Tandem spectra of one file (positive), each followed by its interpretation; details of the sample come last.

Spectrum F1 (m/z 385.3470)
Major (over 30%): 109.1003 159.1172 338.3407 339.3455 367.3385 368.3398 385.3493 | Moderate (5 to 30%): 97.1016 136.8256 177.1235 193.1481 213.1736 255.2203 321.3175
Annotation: Tentative composition C27H45O+. Some main peaks are unassigned, so the spectrum may be mixed. It comes off at 8.1 min.

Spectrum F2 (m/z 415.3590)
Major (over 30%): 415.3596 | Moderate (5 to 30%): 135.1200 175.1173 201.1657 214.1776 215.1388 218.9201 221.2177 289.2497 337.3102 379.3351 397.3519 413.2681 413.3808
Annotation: Tentative composition C28H47O2+. It comes off at 8.6 min.

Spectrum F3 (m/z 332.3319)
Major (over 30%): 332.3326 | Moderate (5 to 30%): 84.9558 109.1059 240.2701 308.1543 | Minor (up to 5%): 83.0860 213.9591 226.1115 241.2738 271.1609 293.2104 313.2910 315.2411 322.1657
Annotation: Tentatively Benzyl-dimethyl-tetradecylammonium, CCCCCCCCCCCCCC[N+](C)(C)Cc1ccccc1 or a related isomer (C23H42N, [M]+). It comes off at 6.3 min.

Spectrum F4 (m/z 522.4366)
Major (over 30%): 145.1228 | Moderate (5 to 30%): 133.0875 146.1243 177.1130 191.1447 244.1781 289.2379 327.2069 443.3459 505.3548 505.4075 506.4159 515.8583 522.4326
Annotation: Precursor loses NH3 to 505.4075. Formula candidates: C28H60NO7+ (59% of fragment height). If right, neutral C28H56O7, [M+NH4]+. Assuming C28H60NO7+: main product ions: 505.4075 C28H57O7+, 289.2379 C16H33O4+, 191.1447 C13H19O+, 145.1228 C8H17O2+. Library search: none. It comes off at 7.1 min.

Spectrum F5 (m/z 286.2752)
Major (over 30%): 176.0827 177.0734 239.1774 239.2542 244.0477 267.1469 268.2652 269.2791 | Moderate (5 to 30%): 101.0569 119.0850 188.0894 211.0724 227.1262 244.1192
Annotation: Tentative composition C17H36NO2+. Some main peaks are unassigned, so the spectrum may be mixed. It comes off at 5.2 min.

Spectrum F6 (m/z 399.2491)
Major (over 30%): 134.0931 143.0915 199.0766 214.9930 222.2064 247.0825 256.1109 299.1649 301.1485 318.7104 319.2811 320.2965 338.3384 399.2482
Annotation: Precursor loses HPO3 to 319.2811. Formula: undetermined. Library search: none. It comes off at 6.3 min.

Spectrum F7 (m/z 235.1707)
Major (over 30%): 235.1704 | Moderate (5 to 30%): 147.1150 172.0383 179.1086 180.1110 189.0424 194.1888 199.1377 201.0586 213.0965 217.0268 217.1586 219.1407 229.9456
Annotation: Precursor loses H2O to 217.1586, C4H8 to 179.1086. Formula: undetermined. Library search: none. It comes off at 6.1 min.

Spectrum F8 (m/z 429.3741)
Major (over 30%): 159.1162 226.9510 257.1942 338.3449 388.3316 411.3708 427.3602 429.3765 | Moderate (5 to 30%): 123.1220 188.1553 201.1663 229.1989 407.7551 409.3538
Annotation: Tentative composition C29H49O2+. Some main peaks are unassigned, so the spectrum may be mixed. It comes off at 8.7 min.

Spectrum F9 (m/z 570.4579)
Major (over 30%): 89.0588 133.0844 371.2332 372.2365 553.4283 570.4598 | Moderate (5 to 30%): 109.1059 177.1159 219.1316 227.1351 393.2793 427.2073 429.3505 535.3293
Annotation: Tentative composition C29H64NO9+. The call may need more than this one scan. It comes off at 7.1 min.

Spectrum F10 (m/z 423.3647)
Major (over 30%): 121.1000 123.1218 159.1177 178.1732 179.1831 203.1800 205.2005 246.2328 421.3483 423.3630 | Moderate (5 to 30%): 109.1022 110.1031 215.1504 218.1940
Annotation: Tentative composition C30H47O+. Some main peaks are unassigned, so the spectrum may be mixed. It comes off at 8.6 min.

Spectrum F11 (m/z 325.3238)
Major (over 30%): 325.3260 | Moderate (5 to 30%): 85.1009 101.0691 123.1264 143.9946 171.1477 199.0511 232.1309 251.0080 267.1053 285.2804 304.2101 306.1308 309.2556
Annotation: By mass alone: 85.1009 C6H13+. Formula: undetermined. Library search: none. It comes off at 5.9 min.

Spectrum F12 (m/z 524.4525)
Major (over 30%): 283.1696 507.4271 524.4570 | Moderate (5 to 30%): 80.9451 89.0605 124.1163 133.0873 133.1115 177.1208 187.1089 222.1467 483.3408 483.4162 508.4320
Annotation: Tentative composition C28H62NO7+. It comes off at 8.2 min.

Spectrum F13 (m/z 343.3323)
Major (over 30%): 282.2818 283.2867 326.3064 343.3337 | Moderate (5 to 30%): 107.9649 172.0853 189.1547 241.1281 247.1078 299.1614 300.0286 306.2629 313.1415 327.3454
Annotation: C20H43N2O2+; most likely C20H42N2O2 as [M+H]+. No structure assigned. (p = 0.72). It comes off at 5.7 min.
Candidates for C20H42N2O2 [M+H]+, with the chance of each: N-[2-(2-hydroxyethylamino)ethyl]hexadecanamide, CCCCCCCCCCCCCCCC(=O)NCCNCCO: 0.20; N-(2-aminoethyl)-12-hydroxyoctadecanamide, CCCCCCC(O)CCCCCCCCCCC(=O)NCCN: 0.04; other: 0.76
Assigned peaks: 282.2818 = C18H36NO+ (C2H7NO lost); 326.3064 = C20H40NO2+ (NH3 lost); 343.3337 = C20H43N2O2+ (precursor)

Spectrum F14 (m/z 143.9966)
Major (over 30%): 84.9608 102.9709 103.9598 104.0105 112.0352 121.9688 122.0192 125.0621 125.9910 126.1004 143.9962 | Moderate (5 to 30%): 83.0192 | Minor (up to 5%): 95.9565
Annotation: Likely inorganic or metal-containing ion. This scan alone may not settle the call. (p = 0.54). It comes off at 5.0 min.

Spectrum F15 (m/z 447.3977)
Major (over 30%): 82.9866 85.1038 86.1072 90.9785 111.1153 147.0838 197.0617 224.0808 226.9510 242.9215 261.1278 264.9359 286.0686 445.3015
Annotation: Formula: undetermined. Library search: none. It comes off at 9.9 min.

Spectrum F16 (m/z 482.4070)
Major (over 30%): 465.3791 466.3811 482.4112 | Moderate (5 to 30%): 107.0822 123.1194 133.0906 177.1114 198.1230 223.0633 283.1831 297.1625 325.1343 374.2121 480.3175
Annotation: The ion is C25H56NO7+. This scan alone may not settle the call. Some main peaks are unassigned, so the spectrum may be mixed. It comes off at 7.2 min.

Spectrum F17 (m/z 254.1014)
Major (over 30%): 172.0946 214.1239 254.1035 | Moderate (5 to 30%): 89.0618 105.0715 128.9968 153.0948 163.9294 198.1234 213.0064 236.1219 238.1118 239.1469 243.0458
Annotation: Formula: undetermined. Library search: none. It comes off at 4.3 min.

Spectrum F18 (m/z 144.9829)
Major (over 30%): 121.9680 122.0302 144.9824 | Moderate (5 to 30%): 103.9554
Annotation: Reads as iron adduct ion (FeC3H7NO2+). This scan alone may not settle the call. (p = 0.93). It comes off at 7.8 min.

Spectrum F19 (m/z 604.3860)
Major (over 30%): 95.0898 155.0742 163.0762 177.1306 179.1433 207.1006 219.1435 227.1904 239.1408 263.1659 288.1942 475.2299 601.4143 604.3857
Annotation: Tentative composition C34H54NO8+. Class: Benzene and substituted derivatives. (p = 0.75). It comes off at 6.9 min.
Assigned peaks: 163.0762 = C10H11O2+; 179.1433 = C12H19O+; 207.1006 = C12H15O3+; 263.1659 = C16H23O3+; 475.2299 = C26H35O8+; 604.3857 = C34H54NO8+ (precursor)

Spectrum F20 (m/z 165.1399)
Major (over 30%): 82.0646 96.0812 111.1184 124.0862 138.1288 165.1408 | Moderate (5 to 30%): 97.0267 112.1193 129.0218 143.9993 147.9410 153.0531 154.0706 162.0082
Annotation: Tentative composition C10H17N2+. Some main peaks are unassigned, so the spectrum may be mixed. It comes off at 4.4 min.

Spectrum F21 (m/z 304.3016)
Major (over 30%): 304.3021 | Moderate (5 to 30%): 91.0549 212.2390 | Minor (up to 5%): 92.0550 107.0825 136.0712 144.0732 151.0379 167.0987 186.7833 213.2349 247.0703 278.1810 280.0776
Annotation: Tentatively Benzododecinium, CCCCCCCCCCCC[N+](C)(C)Cc1ccccc1 or a related isomer (C21H38N, [M]+). It comes off at 5.7 min.

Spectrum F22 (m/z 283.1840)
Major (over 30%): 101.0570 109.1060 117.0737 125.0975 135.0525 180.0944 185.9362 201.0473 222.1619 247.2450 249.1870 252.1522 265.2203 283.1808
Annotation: By mass alone: 125.0975 C8H13O+. Formula: undetermined. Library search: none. It comes off at 5.0 min.

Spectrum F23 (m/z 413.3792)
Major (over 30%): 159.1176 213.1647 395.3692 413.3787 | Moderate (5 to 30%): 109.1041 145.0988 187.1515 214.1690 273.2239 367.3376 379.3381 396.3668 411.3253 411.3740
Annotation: The ion is C29H49O+. It comes off at 7.0 min.

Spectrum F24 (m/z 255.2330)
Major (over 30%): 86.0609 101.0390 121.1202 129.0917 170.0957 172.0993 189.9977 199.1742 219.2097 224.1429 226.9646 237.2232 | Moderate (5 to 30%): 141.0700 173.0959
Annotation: Tentative composition C16H31O2+. Some main peaks are unassigned, so the spectrum may be mixed. It comes off at 7.4 min.

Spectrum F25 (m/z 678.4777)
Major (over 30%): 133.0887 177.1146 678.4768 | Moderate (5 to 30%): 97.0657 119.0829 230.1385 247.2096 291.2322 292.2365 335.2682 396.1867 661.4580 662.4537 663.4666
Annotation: Tentative composition C35H68NO11+. It comes off at 6.6 min.

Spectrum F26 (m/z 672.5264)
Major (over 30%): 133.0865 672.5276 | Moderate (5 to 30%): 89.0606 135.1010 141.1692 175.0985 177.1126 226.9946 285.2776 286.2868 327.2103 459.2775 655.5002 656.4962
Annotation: Tentative composition C34H74NO11+. (p = 0.57). It comes off at 7.4 min.
Assigned peaks: 89.0606 = C4H9O2+; 133.0865 = C6H13O3+; 135.1010 = C6H15O3+; 175.0985 = C8H15O4+; 177.1126 = C8H17O4+; 285.2776 = C18H37O2+; 459.2775 = C20H43O11+; 655.5002 = C34H71O11+ (NH3 lost); 656.4962 = C33H70NO11+ (CH4 lost); 672.5276 = C34H74NO11+ (precursor)

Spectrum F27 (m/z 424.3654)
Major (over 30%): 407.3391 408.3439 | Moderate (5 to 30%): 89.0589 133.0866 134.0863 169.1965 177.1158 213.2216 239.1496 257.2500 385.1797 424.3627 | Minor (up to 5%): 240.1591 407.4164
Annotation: Likely Laureth-5, CCCCCCCCCCCCOCCOCCOCCOCCOCCO or a close isomer (C22H46O6, [M+NH4]+). Class: Organooxygen compounds. (p = 0.76). It comes off at 6.8 min.
Candidates for C22H46O6 [M+NH4]+, with the chance of each: Laureth-5, CCCCCCCCCCCCOCCOCCOCCOCCOCCO: 0.76; CCCCCCCCC(C)CCOCCOCCOCCOCCOCCO: 0.03; other: 0.21
Assigned peaks: 169.1965 = C12H25+; 213.2216 = C14H29O+; 239.1496 = C10H23O6+; 407.3391 = C22H47O6+ (NH3 lost); 424.3627 = C22H50NO6+ (precursor)

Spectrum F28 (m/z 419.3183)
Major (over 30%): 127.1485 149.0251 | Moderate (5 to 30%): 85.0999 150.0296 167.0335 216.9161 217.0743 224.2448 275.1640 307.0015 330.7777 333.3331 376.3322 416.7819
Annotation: Tentative composition C26H43O4+. Some main peaks are unassigned, so the spectrum may be mixed. It comes off at 9.1 min.

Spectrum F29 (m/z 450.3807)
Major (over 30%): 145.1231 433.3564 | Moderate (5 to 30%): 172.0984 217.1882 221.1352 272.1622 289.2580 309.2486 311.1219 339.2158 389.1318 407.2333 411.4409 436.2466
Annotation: Precursor loses NH3 to 433.3564. Formula candidates: C24H52NO6+ (28% of fragment height). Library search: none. It comes off at 6.5 min.

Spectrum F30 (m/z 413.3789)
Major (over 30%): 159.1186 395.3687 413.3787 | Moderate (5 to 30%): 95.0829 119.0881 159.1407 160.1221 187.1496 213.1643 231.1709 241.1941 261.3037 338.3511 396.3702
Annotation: The ion is C29H49O+. It comes off at 8.1 min.

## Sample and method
Source: Homo sapiens
Mass spectrometer: maXis
Preparation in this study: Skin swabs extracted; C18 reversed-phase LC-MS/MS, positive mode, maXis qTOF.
Sample: material: skin swab; method: C18 reversed-phase, positive mode, maXis
Dataset: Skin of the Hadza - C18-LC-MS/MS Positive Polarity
